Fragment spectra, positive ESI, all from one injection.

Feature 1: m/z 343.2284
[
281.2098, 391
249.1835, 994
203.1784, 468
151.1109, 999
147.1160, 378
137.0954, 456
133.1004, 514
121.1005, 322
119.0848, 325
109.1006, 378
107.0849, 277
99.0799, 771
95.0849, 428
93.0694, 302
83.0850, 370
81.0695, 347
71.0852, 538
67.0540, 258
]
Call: Candidate ion formulas, none certain: C19H35O3S+ (100% of fragment height). If C19H35O3S+: peaks explained: 249.1835 C16H25O2+, 151.1109 C10H15O+, 99.0799 C6H11O+. tR 490 s.

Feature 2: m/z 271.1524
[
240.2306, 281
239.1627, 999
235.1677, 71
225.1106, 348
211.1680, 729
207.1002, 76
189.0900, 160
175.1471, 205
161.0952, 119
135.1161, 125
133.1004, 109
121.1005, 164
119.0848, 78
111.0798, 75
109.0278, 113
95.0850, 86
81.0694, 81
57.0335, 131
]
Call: Assigned ions: 225.1106 C12H17O4+, 189.0900 C12H13O2+, 175.1471 C13H19+. Ion C14H23O5+, likely [M+H]+ of C14H22O5; structure open. Confidence 0.89. tR 509 s.

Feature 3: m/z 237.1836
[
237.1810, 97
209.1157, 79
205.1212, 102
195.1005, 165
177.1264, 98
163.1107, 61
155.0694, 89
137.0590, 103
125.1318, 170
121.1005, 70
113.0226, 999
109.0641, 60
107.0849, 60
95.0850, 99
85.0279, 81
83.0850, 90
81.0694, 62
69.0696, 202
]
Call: Peaks explained: 137.0590 C8H9O2+, 125.1318 C9H17+, 69.0696 C5H9+. Ion formula C15H25O2+; adduct and structure open. Much of the strong signal is not assigned to this ion. tR 512 s.

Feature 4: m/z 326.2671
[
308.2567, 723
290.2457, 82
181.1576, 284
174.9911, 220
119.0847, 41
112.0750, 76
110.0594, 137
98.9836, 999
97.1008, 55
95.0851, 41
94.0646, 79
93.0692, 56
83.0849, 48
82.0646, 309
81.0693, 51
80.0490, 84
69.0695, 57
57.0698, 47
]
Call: Ion C19H36NO3+, likely [M+H]+ of C19H35NO3; structure open. Confidence 0.82. tR 522 s.

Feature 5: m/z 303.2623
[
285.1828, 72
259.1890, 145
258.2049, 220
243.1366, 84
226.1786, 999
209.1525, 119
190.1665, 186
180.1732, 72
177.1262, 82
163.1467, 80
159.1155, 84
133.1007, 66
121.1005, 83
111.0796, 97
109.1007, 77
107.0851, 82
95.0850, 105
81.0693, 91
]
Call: Candidate ion formulas, none certain: C16H35N2O3+ (70% of fragment height). Neutral losses: C2H7N to 258.2049. Small ions: 95.0850 C7H11+, 81.0693 C6H9+. tR 510 s.

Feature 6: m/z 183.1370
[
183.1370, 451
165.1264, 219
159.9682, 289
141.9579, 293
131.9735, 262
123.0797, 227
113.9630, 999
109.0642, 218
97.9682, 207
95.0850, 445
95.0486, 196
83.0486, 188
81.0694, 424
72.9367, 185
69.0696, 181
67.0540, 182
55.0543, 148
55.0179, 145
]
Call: Ion formula C11H19O2+; adduct and structure open. This scan alone may not settle the call. Confidence 0.98. tR 493 s.

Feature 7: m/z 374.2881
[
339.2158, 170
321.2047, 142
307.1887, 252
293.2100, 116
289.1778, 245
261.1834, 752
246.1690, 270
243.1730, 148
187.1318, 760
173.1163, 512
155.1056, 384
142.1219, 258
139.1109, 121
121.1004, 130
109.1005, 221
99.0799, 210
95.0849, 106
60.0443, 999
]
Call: Assigned ions: 261.1834 C17H25O2+, 187.1318 C10H19O3+, 60.0443 C2H6NO+. Best ion formula, uncertain: C20H40NO5+. Confidence 0.72. tR 500 s.

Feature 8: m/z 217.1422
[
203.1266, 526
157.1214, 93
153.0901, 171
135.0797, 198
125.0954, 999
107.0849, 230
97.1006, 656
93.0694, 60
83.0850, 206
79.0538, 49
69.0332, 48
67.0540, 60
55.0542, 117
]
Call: Peaks explained: 203.1266 C10H19O4+, 135.0797 C9H11O+, 125.0954 C8H13O+, 107.0849 C8H11+, 97.1006 C7H13+, 83.0850 C6H11+. [M+H]+ of C11H20O4, probably Dimethyl azelate, COC(=O)CCCCCCCC(=O)OC. Confidence 0.71. tR 506 s.
Chance of each structure for C11H20O4 [M+H]+: Dimethyl azelate, COC(=O)CCCCCCCC(=O)OC (0.71) | 10-Methoxy-10-oxodecanoic acid, COC(=O)CCCCCCCCC(=O)O (0.04) | other (0.25)

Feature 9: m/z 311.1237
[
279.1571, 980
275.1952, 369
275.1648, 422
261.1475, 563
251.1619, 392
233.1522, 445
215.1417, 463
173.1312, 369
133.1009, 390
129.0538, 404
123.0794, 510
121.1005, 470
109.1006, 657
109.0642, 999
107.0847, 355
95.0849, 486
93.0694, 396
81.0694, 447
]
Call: Small ions: 123.0794 C8H11O+, 109.1006 C8H13+, 109.0642 C7H9O+, 95.0849 C7H11+, 81.0694 C6H9+. tR 499 s.

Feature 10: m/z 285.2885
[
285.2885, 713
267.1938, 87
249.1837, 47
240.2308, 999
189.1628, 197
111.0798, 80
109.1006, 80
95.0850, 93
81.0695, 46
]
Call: Fragment formulas: 240.2308 C15H30NO+, 109.1006 C8H13+, 95.0850 C7H11+. [M+H]+ of C17H36N2O; probably N-[3-(Dimethylamino)propyl]dodecanamide, CCCCCCCCCCCC(=O)NCCCN(C)C or a near isomer. Confidence 0.72. tR 512 s.
Chance of each structure for C17H36N2O [M+H]+: N-[3-(Dimethylamino)propyl]dodecanamide, CCCCCCCCCCCC(=O)NCCCN(C)C (0.72) | other (0.28)

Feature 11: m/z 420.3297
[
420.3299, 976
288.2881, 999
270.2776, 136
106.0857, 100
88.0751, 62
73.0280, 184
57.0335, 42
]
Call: Best ion formula, uncertain: C22H46NO6+. Confidence 0.81. tR 490 s.

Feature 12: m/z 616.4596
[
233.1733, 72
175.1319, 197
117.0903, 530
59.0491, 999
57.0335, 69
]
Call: Assigned ions: 233.1733 C12H25O4+, 175.1319 C9H19O3+, 117.0903 C6H13O2+, 59.0491 C3H7O+. [M+NH4]+ of C30H62O11, probably PPG (10), CC(O)COC(C)COC(C)COC(C)COC(C)COC(C)COC(C)COC(C)COC(C)COC(C)CO. Class: Organooxygen compounds. Confidence 0.81. tR 519 s.
Chance of each structure for C30H62O11 [M+NH4]+: PPG (10), CC(O)COC(C)COC(C)COC(C)COC(C)COC(C)COC(C)COC(C)COC(C)COC(C)CO (0.81) | CC(O)COC(C)COC(C)COC(C)COC(C)COCC(C)OCC(C)OCC(C)OCC(C)OCC(C)O (0.06) | other (0.13)

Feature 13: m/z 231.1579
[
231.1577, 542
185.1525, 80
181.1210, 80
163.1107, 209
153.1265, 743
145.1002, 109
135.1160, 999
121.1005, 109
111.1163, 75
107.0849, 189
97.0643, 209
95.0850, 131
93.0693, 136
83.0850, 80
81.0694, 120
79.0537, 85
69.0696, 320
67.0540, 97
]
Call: Main product ions: 153.1265 C10H17O+, 135.1160 C10H15+. Tentatively 11-methoxy-11-oxoundecanoic acid, COC(=O)CCCCCCCCCC(=O)O or a related isomer (C12H22O4, [M+H]+). Confidence 0.51. tR 493 s.
Chance of each structure for C12H22O4 [M+H]+: 11-methoxy-11-oxoundecanoic acid, COC(=O)CCCCCCCCCC(=O)O (0.11) | Dodecanedioic acid, O=C(O)CCCCCCCCCCC(=O)O (0.11) | other (0.78)

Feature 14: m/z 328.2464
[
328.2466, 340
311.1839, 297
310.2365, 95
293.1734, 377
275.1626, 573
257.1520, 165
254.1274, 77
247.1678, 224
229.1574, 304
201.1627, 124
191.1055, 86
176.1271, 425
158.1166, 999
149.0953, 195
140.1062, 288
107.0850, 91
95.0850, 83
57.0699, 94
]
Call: Main product ions: 176.1271 C8H18NO3+, 158.1166 C8H16NO2+. [M+H]+ of C18H33NO4; probably CC(C)CC1NC(=O)CCCCCCCC(C)OC(=O)CC1O or a near isomer. Confidence 0.73. tR 501 s.

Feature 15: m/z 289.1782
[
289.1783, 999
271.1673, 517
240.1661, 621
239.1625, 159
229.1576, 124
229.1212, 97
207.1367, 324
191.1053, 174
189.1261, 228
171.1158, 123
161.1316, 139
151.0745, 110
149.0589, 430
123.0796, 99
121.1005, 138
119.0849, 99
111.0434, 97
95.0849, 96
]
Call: Assigned ions: 271.1673 C18H23O2+, 207.1367 C13H19O2+, 149.0589 C9H9O2+. Ion formula C18H25O3+; adduct and structure open. Confidence 1.00. tR 497 s.

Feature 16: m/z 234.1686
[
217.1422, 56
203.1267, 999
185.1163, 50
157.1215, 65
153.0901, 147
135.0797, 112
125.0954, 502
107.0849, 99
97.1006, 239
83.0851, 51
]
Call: Assigned ions: 203.1267 C10H19O4+, 125.0954 C8H13O+. Tentatively Dimethyl azelate, COC(=O)CCCCCCCC(=O)OC (C11H20O4, [M+NH4]+). Class: Fatty Acyls. Confidence 0.52. tR 507 s.
Chance of each structure for C11H20O4 [M+NH4]+: Dimethyl azelate, COC(=O)CCCCCCCC(=O)OC (0.52) | 10-Methoxy-10-oxodecanoic acid, COC(=O)CCCCCCCCC(=O)O (0.06) | other (0.42)

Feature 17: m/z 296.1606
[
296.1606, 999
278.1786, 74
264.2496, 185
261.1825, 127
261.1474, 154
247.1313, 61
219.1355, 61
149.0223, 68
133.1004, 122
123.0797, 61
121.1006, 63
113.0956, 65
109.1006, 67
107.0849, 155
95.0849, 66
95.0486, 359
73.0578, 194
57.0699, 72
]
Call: Ion C14H27KNO3+, likely [M+K]+ of C14H27NO3; structure open. Another ion of the same compound would help confirm this. Confidence 0.77. tR 509 s.

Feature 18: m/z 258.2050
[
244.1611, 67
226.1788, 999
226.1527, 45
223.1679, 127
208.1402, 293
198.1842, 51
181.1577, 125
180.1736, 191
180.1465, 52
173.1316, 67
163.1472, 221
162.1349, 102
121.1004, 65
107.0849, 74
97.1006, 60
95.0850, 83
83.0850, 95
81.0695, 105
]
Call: Peaks explained: 226.1788 C13H24NO2+, 223.1679 C14H23O2+, 180.1736 C12H22N+, 163.1472 C12H19+. Ion C14H28NO3+, likely [M+H]+ of C14H27NO3; structure open. Confidence 0.87. tR 506 s.

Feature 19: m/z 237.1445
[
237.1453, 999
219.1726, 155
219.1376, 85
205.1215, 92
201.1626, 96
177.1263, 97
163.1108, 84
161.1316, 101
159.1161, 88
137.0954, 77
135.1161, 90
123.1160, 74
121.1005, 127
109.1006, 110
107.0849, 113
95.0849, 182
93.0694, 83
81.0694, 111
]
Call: Assigned ions: 107.0849 C8H11+, 95.0849 C7H11+. Best ion formula, uncertain: C12H22NaO3+. Confidence 0.79. tR 519 s.

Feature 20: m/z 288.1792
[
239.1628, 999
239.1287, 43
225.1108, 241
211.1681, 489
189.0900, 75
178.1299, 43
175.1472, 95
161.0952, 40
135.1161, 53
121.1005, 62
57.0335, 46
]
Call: Assigned ions: 225.1108 C12H17O4+, 211.1681 C13H23O2+. Best ion formula, uncertain: C14H26NO5+. tR 508 s.

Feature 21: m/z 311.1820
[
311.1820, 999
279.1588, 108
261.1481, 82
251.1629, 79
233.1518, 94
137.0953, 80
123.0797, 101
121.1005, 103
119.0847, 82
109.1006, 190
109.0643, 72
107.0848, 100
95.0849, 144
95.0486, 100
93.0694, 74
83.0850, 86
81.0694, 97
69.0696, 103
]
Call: Ion C15H28NaO5+, likely [M+Na]+ of C15H28O5; structure open. Another ion of the same compound would help confirm this. Confidence 0.75. tR 495 s.

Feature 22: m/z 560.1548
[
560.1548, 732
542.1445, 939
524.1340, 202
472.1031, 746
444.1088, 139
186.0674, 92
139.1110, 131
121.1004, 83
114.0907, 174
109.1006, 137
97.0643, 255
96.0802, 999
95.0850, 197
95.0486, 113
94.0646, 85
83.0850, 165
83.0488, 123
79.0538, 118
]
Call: Candidate ion formulas, none certain: C30H27ClN3O6+ (100% of fragment height); C18H35KNO16+ (100% of fragment height). Neutral losses: H2O to 542.1445, 2 H2O to 524.1340. Small ions: 114.0907 C6H12NO+, 97.0643 C6H9O+, 96.0802 C6H10N+, 95.0850 C7H11+, 83.0850 C6H11+. tR 519 s.

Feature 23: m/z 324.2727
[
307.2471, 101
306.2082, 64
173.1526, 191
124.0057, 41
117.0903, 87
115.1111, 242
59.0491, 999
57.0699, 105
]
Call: Fragment formulas: 173.1526 C10H21O2+, 115.1111 C7H15O+, 59.0491 C3H7O+. Ion C16H38NO5+, likely [M+NH4]+ of C16H34O5; structure open. Confidence 0.97. tR 513 s.
Chance of each structure for C16H34O5 [M+NH4]+: CCCCOCC(C)OCC(C)OCC(C)OCC(C)O (0.30) | 3-[3-[3-(3-butoxypropoxy)propoxy]propoxy]propan-1-ol, CCCCOCCCOCCCOCCCOCCCO (0.21) | 2-[2-[2-(2-butoxypropoxy)propoxy]propoxy]propan-1-ol, CCCCOC(C)COC(C)COC(C)COC(C)CO (0.07) | other (0.42)

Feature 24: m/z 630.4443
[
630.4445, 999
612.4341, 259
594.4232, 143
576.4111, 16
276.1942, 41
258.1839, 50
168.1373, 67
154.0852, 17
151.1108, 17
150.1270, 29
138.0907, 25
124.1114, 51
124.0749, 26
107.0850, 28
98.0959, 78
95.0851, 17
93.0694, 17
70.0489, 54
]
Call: Assigned ions: 612.4341 C36H58N3O5+, 594.4232 C36H56N3O4+. Ion C36H60N3O6+, likely [M+H]+ of C36H59N3O6; structure open. Confidence 0.87. tR 497 s.

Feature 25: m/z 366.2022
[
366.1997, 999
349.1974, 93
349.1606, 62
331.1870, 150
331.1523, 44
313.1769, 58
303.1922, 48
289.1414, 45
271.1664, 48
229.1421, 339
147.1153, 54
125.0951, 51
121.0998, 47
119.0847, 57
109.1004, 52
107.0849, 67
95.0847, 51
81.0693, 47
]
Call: Small ions: 125.0951 C8H13O+, 119.0847 C9H11+, 109.1004 C8H13+, 107.0849 C8H11+, 95.0847 C7H11+. tR 490 s.

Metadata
Listed for the study as a whole: environmental samples, Synechococcus
Mass spectrometer: Q Exactive Plus
Preparation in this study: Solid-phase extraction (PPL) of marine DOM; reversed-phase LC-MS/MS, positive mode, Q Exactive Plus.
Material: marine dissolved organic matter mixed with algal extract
Method: positive mode MS2, Q Exactive Plus
Data set: DOM Inter-Laboratory-LCMS-2021-Lab030
Tags: DOM, Interlab study
